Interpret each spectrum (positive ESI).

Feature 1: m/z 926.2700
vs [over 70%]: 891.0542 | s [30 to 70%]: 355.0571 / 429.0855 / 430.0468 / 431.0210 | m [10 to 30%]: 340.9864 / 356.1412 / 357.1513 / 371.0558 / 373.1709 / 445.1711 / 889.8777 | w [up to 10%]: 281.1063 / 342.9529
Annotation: Likely siloxane background ion. A better scan would help confirm this. Confidence 0.91. Retention 1049 s.

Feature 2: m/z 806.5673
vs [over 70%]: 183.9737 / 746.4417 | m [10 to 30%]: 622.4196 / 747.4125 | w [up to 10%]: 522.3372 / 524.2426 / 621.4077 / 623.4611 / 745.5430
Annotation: Ion formula probably C46H81NO8P+. A better scan would help confirm this. Much of the strong signal is not assigned to this ion. Retention 1063 s.

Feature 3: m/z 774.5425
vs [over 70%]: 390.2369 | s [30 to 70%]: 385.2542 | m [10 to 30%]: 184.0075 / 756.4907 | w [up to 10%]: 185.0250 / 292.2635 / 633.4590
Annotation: The ion is C45H77NO7P+. A better scan would help confirm this. Retention 1196 s.

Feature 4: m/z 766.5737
vs [over 70%]: 183.9912 [C7H5O4P+•] | s [30 to 70%]: 625.4842 [C36H68NO5P+•] | m [10 to 30%]: 624.5230 | w [up to 10%]: 623.5338
Annotation: Ion formula probably C44H81NO7P+. Confidence 0.74. Retention 1120 s.

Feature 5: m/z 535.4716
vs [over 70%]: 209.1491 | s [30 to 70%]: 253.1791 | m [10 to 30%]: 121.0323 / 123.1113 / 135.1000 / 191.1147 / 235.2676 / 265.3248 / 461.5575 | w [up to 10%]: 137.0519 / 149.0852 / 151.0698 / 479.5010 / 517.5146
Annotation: The ion is C34H63O4+. A better scan would help confirm this. Much of the strong signal is not assigned to this ion. Retention 1084 s.

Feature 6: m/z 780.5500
vs [over 70%]: 597.4858 | s [30 to 70%]: 146.9820 [C2H5NaO4P+] / 575.5044 [C37H67O4+] / 721.4785 [C39H71NaO8P+ loss of C3H9N] / 780.5520 [precursor] | m [10 to 30%]: 184.0736 | w [up to 10%]: 465.2372
Annotation: C42H80NNaO8P+; most likely C42H80NO8P as [M+Na]+. No structure assigned. Confidence 0.83. Retention 1151 s.

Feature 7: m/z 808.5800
vs [over 70%]: 625.5172 / 749.5098 [C41H75NaO8P+ loss of C3H9N] | s [30 to 70%]: 146.9820 [C2H5NaO4P+] / 603.5353 [C39H71O4+] / 808.5839 [precursor] | m [10 to 30%]: 184.0736 | w [up to 10%]: 465.2375
Annotation: Ion formula probably C44H84NNaO8P+. Class: Glycerophospholipids. Confidence 0.64. Retention 1267 s.

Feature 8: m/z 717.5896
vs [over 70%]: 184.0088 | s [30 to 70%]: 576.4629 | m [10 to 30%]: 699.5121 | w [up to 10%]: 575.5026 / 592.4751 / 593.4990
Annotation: Ion formula probably C40H82N2O6P+. Retention 1171 s.

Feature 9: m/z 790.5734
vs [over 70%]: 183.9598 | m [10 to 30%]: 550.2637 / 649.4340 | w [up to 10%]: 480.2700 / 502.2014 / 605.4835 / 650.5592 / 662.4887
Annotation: Ion formula probably C46H81NO7P+. A better scan would help confirm this. Much of the strong signal is not assigned to this ion. Retention 1151 s.

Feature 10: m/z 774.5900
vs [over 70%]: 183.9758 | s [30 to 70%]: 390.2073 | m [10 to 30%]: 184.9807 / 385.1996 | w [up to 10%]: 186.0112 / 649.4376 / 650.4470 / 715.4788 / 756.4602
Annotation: Ion formula probably C43H83NO8P+. What was isolated is the M+2 isotope of that ion. Retention 1188 s.

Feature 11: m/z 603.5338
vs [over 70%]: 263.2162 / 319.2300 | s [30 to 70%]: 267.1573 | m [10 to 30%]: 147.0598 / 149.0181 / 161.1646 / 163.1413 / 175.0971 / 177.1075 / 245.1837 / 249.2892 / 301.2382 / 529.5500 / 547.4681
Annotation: The ion is C39H71O4+. A better scan would help confirm this. Much of the strong signal is not assigned to this ion. Retention 1035 s.

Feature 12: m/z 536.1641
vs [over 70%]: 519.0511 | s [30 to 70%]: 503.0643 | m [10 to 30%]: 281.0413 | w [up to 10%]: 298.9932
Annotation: Likely siloxane background ion. A better scan would help confirm this. Confidence 0.93. Retention 1112 s.

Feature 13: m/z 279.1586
vs [over 70%]: 149.0235 [C8H5O3+] | m [10 to 30%]: 223.0523
Annotation: [M+H]+ of C16H22O4; a weak lead is Dibutyl phthalate, CCCCOC(=O)c1ccccc1C(=O)OCCCC or something close to it. Class: Benzene and substituted derivatives. Confidence 0.59. Retention 1210 s.
Candidates for C16H22O4 [M+H]+, with the chance of each: Dibutyl phthalate, CCCCOC(=O)c1ccccc1C(=O)OCCCC (0.59); Diisobutyl phthalate, CC(C)COC(=O)c1ccccc1C(=O)OCC(C)C (0.09); Octyl hydrogen phthalate, CCCCCCCCOC(=O)c1ccccc1C(=O)O (0.04); something else (0.28)

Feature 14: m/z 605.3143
vs [over 70%]: 335.1173 [C14H25O5P2+] | s [30 to 70%]: 271.1818 / 279.0948 / 549.1723 | m [10 to 30%]: 215.0864 [C17H11+] / 223.0123 / 241.0760 [C8H19O4P2+] / 297.0857 / 493.1346 | w [up to 10%]: 159.0134 / 213.1177 / 243.1475 / 353.1160 / 437.0737
Annotation: [M+H]+ of C33H50O6P2, probably Bis (2,4-di-tert-butylphenyl) pentaerythritol diphosphite, CC(C)(C)c1ccc(OP2OCC3(CO2)COP(Oc2ccc(C(C)(C)C)cc2C(C)(C)C)OC3)c(C(C)(C)C)c1. Class: Benzene and substituted derivatives. A better scan would help confirm this. Confidence 0.73. Retention 1204 s.
Candidates for C33H50O6P2 [M+H]+, with the chance of each: Bis (2,4-di-tert-butylphenyl) pentaerythritol diphosphite, CC(C)(C)c1ccc(OP2OCC3(CO2)COP(Oc2ccc(C(C)(C)C)cc2C(C)(C)C)OC3)c(C(C)(C)C)c1 (0.73); something else (0.27)

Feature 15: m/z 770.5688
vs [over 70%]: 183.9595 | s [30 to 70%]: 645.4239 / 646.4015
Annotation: Ion formula probably C43H81NO8P+. Much of the strong signal is not assigned to this ion. Retention 1092 s.

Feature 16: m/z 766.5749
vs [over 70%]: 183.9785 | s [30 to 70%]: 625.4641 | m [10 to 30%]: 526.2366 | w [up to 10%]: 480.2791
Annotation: Ion formula probably C44H81NO7P+. A better scan would help confirm this. Retention 1191 s.

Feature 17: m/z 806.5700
vs [over 70%]: 623.5021 | s [30 to 70%]: 146.9820 [C2H5NaO4P+] / 747.4941 [C41H73NaO8P+ loss of C3H9N] / 806.5677 [precursor] | m [10 to 30%]: 601.5201 [C39H69O4+] | w [up to 10%]: 184.0736 / 491.2539
Annotation: Likely the lipid PC 36:3 (C44H82NO8P, [M+Na]+). Confidence 0.84. Retention 1178 s.

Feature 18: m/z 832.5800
vs [over 70%]: 649.5174 | s [30 to 70%]: 146.9819 [C2H5NaO4P+] | m [10 to 30%]: 627.5353 [C41H71O4+] / 773.5097 [C43H75NaO8P+ loss of C3H9N] | w [up to 10%]: 341.3051 [C21H41O3+] / 489.2380 [C25H39NaO6P+] / 832.5840 [precursor]
Annotation: A weak lead: PC 38:4, C46H84NO8P, [M+Na]+. Confidence 0.50. Retention 1245 s.

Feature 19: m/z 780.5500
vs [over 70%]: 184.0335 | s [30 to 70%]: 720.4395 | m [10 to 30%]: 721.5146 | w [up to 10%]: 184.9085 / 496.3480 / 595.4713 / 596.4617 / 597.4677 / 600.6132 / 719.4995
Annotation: Ion formula probably C44H79NO8P+. A better scan would help confirm this. Retention 1077 s.

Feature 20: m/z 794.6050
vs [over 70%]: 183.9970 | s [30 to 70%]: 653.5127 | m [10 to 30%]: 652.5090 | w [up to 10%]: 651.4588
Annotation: Ion formula probably C46H85NO7P+. Much of the strong signal is not assigned to this ion. Retention 1244 s.

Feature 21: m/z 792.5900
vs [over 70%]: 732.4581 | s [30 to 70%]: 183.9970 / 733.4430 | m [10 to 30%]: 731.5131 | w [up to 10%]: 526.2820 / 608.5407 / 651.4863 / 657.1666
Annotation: Ion formula probably C46H83NO7P+. A better scan would help confirm this. Much of the strong signal is not assigned to this ion. Retention 1206 s.

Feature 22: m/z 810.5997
vs [over 70%]: 184.0532 / 750.5209 [C43H75O8P+•] | s [30 to 70%]: 751.5256 | m [10 to 30%]: 626.5120 [C33H73NO7P+] / 749.7215 | w [up to 10%]: 184.9475 / 625.5081 / 627.6100 [C43H79O2+] / 791.6390 / 792.7631
Annotation: Likely the lipid PC 38:4 (C46H84NO8P, [M+H]+). A better scan would help confirm this. Confidence 0.81. Retention 1267 s.

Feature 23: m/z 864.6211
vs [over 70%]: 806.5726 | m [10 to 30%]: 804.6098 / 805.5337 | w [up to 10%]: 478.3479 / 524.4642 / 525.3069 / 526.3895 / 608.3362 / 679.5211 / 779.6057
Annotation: Ion formula probably C46H90NO11S+. A better scan would help confirm this. Much of the strong signal is not assigned to this ion. Retention 1042 s.

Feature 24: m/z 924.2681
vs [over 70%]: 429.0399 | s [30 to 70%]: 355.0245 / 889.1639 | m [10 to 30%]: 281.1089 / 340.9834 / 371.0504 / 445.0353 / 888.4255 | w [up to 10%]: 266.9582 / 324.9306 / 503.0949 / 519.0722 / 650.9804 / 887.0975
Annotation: Likely siloxane background ion. A better scan would help confirm this. Confidence 0.93. Retention 1048 s.

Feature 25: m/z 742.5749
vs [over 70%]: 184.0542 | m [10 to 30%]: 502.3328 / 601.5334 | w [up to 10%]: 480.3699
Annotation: Ion formula probably C42H81NO7P+. A better scan would help confirm this. Much of the strong signal is not assigned to this ion. Retention 1197 s.

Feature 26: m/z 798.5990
vs [over 70%]: 183.9919 [C7H5O4P+•] | m [10 to 30%]: 673.4337 / 674.4343 | w [up to 10%]: 184.9740 / 186.0544 [C11H8NO2+] / 617.6536 / 755.4762 / 762.3603
Annotation: Ion formula probably C45H85NO8P+. Class: Glycerophospholipids. A better scan would help confirm this. Confidence 0.74. Retention 1212 s.

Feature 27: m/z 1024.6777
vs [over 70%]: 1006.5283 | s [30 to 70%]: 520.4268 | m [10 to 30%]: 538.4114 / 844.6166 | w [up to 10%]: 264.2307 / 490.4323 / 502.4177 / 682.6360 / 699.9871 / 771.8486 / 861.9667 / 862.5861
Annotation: Ion formula probably C52H98NO18+. A better scan would help confirm this. Much of the strong signal is not assigned to this ion. Retention 1070 s.

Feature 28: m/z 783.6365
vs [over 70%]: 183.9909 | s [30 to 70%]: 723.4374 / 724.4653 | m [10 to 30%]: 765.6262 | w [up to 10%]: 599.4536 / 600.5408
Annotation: The ion is C45H88N2O6P+. A better scan would help confirm this. Retention 1250 s.

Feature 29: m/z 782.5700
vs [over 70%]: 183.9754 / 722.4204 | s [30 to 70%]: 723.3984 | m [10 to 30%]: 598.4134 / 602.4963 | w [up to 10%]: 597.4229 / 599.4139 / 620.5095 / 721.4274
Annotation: Ion formula probably C44H81NO8P+. A better scan would help confirm this. Much of the strong signal is not assigned to this ion. Retention 1163 s.

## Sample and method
Source: Homo sapiens
Acquired on: LTQ Velos ETD
This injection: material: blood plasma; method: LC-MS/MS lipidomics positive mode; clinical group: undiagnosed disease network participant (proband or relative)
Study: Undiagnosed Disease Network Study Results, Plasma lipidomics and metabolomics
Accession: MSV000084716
